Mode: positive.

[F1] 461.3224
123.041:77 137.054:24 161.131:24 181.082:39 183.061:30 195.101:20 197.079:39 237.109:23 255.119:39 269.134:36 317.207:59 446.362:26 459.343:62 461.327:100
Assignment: No confident match or formula. Elutes at 506 s.

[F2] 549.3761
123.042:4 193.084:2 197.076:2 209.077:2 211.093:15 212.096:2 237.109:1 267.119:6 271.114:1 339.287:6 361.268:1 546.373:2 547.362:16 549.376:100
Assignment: Unknown. Elutes at 515 s.

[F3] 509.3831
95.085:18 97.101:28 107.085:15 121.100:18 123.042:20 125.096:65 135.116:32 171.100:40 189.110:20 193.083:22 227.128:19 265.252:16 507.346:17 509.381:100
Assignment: Fragments with one fitting formula: 135.116 C10H15+, 125.096 C8H13O+, 121.100 C9H13+, 107.085 C8H11+, 97.101 C7H13+, 95.085 C7H11+. Elutes at 516 s.

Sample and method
Species: Mus musculus
Instrument: maXis
Preparation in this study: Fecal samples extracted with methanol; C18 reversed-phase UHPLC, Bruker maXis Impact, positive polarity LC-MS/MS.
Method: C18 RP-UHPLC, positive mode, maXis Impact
Material: feces
Extract: methanol
Project: SEED Mouse Fecal
Accession: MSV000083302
